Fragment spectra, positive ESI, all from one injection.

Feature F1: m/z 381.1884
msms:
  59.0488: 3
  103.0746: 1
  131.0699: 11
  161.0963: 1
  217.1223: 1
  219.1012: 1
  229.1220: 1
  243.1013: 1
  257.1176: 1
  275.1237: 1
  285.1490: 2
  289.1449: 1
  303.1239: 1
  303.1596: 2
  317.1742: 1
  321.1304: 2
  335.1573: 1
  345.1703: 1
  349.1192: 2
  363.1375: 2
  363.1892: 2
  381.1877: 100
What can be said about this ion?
Tentative composition C18H30NaO7+. A better scan would help confirm this. tR 353 s.

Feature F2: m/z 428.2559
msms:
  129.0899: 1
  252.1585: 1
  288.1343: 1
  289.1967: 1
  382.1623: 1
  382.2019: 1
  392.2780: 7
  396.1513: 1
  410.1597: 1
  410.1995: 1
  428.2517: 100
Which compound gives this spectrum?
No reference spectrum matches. No confident formula. Mass differences fit HCl to 392.2780. Fragments with one fitting formula: 129.0899 C7H13O2+. tR 355 s.

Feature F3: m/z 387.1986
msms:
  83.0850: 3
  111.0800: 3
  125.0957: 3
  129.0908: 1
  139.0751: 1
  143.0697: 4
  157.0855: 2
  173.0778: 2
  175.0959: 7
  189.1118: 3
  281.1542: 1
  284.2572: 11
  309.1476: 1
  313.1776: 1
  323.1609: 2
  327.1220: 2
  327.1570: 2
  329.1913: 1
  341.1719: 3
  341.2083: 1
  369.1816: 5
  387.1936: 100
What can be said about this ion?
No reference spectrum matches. No confident formula. Fragments with one fitting formula: 157.0855 C8H13O3+, 143.0697 C7H11O3+, 129.0908 C7H13O2+, 125.0957 C8H13O+, 111.0800 C7H11O+, 83.0850 C6H11+. tR 358 s.

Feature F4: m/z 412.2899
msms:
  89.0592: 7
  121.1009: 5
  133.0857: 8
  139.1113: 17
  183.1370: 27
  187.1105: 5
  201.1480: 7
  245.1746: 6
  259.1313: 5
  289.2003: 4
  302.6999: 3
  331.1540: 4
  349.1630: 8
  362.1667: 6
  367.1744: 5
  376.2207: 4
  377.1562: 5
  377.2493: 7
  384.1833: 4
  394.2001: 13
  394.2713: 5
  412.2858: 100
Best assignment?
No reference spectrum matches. No confident formula. Fragments with one fitting formula: 139.1113 C9H15O+, 133.0857 C6H13O3+, 121.1009 C9H13+, 89.0592 C4H9O2+. tR 360 s.

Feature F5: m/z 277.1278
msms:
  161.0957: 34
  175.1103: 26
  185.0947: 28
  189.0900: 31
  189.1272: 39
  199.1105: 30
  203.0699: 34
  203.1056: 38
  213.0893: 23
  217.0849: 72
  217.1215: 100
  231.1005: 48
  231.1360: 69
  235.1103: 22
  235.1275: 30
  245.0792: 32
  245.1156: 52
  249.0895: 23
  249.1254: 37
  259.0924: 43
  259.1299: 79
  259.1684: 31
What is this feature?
Tentative composition C12H21O7+. A better scan would help confirm this. tR 364 s.

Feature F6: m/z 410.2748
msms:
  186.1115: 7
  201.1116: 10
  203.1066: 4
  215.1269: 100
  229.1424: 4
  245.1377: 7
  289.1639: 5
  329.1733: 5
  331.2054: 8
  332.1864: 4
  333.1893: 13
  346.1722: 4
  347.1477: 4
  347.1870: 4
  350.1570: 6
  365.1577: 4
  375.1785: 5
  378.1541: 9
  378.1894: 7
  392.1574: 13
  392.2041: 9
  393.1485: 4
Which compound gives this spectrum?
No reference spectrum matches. Candidate ion formulas, none certain: C19H40NO8+, score 0.13. tR 367 s.

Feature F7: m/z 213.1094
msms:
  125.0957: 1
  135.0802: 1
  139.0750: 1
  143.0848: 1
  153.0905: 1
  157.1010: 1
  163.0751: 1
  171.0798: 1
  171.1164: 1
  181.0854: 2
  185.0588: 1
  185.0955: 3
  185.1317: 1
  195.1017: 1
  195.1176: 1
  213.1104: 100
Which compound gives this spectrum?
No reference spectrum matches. No confident formula. Fragments with one fitting formula: 139.0750 C8H11O2+. tR 369 s.

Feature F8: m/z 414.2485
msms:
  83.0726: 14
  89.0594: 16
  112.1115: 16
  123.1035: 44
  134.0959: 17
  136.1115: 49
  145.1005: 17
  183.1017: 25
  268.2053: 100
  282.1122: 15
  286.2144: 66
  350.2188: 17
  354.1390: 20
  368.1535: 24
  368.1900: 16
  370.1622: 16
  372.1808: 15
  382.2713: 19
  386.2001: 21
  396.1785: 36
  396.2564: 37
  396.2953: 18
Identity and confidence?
Tentative composition C21H36NO7+. A better scan would help confirm this. tR 370 s.

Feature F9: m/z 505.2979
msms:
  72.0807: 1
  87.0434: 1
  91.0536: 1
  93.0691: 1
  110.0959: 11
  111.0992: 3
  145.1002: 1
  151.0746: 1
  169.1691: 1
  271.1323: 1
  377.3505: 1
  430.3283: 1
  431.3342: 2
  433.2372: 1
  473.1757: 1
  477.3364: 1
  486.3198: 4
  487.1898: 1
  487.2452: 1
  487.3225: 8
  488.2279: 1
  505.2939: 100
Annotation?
The ion is C23H46NaO10+. This ion alone may not settle the call. tR 371 s.

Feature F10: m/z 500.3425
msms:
  85.0641: 6  # C5H9O+
  89.0592: 26  # C4H9O2+
  109.0637: 7  # C7H9O+
  121.1002: 14  # C9H13+
  131.0693: 11  # C6H11O3+
  133.0855: 24  # C6H13O3+
  139.1109: 44  # C9H15O+
  140.0688: 6
  155.1060: 7  # C9H15O2+
  157.1213: 8  # C9H17O2+
  166.1584: 28  # C11H20N+
  175.0747: 7  # C11H11O2+
  183.1374: 100  # C11H19O2+
  189.1267: 7  # C13H17O+
  201.1471: 15  # C11H21O3+
  245.1736: 18  # C13H25O4+
  289.2003: 9
  450.2811: 14
  468.1574: 7
  468.2927: 12
  482.1870: 12
  482.2693: 19
Best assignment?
The ion is C23H50NO10+. A better scan would help confirm this. tR 372 s.

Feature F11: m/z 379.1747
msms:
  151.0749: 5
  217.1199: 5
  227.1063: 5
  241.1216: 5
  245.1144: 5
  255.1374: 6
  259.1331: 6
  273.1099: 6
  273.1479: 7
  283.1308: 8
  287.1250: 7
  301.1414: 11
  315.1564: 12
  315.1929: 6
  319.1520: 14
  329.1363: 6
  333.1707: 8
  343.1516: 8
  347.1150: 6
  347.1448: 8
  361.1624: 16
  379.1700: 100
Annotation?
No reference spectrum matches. No confident formula. Mass differences fit H2O to 361.1624, 2 H2O to 343.1516, C2H4O2 to 319.1520, CH2O2 + H2O to 315.1564. Fragments with one fitting formula: 151.0749 C9H11O2+. tR 373 s.

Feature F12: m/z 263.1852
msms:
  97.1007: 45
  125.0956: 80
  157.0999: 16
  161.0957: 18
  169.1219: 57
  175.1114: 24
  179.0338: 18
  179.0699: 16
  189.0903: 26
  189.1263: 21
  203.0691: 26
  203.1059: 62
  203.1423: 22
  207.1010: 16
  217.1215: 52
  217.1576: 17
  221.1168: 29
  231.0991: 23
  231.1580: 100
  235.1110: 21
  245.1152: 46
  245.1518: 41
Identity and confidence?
C13H27O5+; most likely C13H26O5 as [M+H]+. No structure assigned. tR 374 s.

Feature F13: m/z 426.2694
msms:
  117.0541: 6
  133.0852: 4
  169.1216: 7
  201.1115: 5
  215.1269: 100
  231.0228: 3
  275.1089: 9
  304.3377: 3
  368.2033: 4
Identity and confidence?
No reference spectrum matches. Candidate ion formulas, none certain: C19H40NO9+, score 0.75. The first would be C19H36O9 as [M+NH4]+. Under C19H40NO9+: main product ions: 215.1269 C11H19O4+, 201.1115 C10H17O4+, 169.1216 C10H17O2+, 117.0541 C5H9O3+. tR 375 s.

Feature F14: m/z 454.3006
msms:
  67.0863: 3
  105.0350: 2
  133.0855: 4  # C6H13O3+
  152.0191: 3
  159.1163: 2
  201.1111: 5  # C10H17O4+
  203.1663: 2
  210.1129: 2
  214.0642: 4
  215.1269: 100  # C11H19O4+
  219.8934: 2
  229.1411: 5
  241.1786: 2
  245.1373: 4  # C12H21O5+
  269.1516: 2
  289.1620: 4
  308.2002: 3
  347.4168: 2
  362.1503: 2
  377.2122: 5
  392.1376: 3
  431.2365: 3
Best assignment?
Tentative composition C21H44NO9+. This ion alone may not settle the call. tR 376 s.

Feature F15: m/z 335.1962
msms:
  108.0803: 9  # C7H10N+
  126.0909: 12  # C7H12NO+
  150.0909: 22  # C9H12NO+
  178.0858: 30  # C10H12NO2+
  182.1170: 100  # C10H16NO2+
  210.1119: 13  # C11H16NO3+
  233.1650: 2
  261.1585: 4
  275.1748: 23  # C16H23N2O2+ (C2H4O2 lost)
  285.1595: 2
  293.1852: 3
  303.1695: 13  # C17H23N2O3+ (CH4O lost)
  307.2005: 5  # C17H27N2O3+ (CO lost)
  317.1770: 2
Annotation?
C18H27N2O4+; most likely C18H26N2O4 as [M+H]+. No structure assigned. tR 377 s.

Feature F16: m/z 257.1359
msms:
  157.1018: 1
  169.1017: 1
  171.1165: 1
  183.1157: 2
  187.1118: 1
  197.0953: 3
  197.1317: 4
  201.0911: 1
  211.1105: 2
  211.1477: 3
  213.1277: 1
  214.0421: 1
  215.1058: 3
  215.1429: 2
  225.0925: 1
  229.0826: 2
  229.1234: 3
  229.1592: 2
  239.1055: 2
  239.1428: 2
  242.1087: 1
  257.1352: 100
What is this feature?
The ion is C11H22NaO5+. This ion alone may not settle the call. tR 379 s.

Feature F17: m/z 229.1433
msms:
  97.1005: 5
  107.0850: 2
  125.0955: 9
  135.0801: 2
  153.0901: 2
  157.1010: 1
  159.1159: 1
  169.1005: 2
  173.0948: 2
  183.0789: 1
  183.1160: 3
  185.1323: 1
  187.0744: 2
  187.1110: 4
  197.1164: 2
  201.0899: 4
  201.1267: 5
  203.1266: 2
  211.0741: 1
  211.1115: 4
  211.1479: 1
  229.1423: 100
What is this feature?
Tentative composition C12H21O4+. tR 379 s.

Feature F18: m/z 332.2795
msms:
  258.1195: 1
  272.0946: 1
  272.1306: 1
  286.1483: 1
  286.1840: 1
  300.0873: 1
  300.1246: 1
  300.1611: 1
  314.1402: 1
  314.1774: 1
  314.2680: 11  # C18H36NO3+ (H2O lost)
  332.2798: 100  # precursor
Annotation?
Tentative composition C18H38NO4+. tR 383 s.
Structure candidates for C18H37NO4 [M+H]+, most likely first: 0.28 1-dodecyl-2-(hydroxymethyl)piperidine-3,4,5-triol, CCCCCCCCCCCCN1CC(O)C(O)C(O)C1CO | 0.03 batzellaside A, CCCCCCCCCCC(O)CC1CC(O)C(O)C(CO)N1 | 0.69 not listed

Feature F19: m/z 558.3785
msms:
  146.0958: 1
  148.1116: 23  # C10H14N+
  150.1272: 10  # C10H16N+
  166.1227: 1
  430.2914: 1
  540.3676: 3
  558.3773: 100  # precursor
Which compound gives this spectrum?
Tentative composition C33H52NO6+. This ion alone may not settle the call. tR 385 s.

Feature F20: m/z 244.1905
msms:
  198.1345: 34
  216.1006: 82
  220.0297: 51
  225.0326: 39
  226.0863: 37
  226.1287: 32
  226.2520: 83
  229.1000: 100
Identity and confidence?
Tentative composition C13H26NO3+. A better scan would help confirm this. tR 386 s.

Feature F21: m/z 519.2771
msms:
  123.0797: 1  # C8H11O+
  133.1000: 1  # C10H13+
  135.0793: 1  # C9H11O+
  145.0487: 1  # C6H9O4+
  145.1004: 1  # C11H13+
  149.0950: 1  # C10H13O+
  167.0697: 1  # C9H11O3+
  179.1064: 1  # C11H15O2+
  189.0899: 1  # C12H13O2+
  191.1051: 1  # C12H15O2+
  195.0999: 1  # C11H15O3+
  207.1360: 1  # C13H19O2+
  217.1215: 1  # C14H17O2+
  225.1257: 1  # C16H17O+
  231.1000: 1  # C14H15O3+
  313.1424: 1
  381.1692: 1
  413.1913: 1
  475.1889: 1
  487.1558: 1
  501.2277: 1
  519.2761: 100  # precursor
Identity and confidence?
C23H44NaO11+; most likely C23H44O11 as [M+Na]+. No structure assigned. This ion alone may not settle the call. tR 389 s.

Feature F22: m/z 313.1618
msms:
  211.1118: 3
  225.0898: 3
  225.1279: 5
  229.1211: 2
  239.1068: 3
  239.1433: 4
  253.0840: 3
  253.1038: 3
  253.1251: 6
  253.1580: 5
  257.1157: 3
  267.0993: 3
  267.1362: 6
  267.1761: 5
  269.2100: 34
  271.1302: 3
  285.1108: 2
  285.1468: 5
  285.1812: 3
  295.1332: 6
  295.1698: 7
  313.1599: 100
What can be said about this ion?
Tentative composition C14H26NaO6+. A better scan would help confirm this. tR 393 s.

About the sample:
Source given for the study: environmental samples
Acquired on: LTQ Orbitrap Elite
Latitude and longitude as deposited: 32.58 N, 117.14 W
Method: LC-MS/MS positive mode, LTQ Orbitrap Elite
Material: seawater or river water
Setting: pier ocean water
Site: Imperial Beach
Extract: PPL solid-phase extraction
Dataset: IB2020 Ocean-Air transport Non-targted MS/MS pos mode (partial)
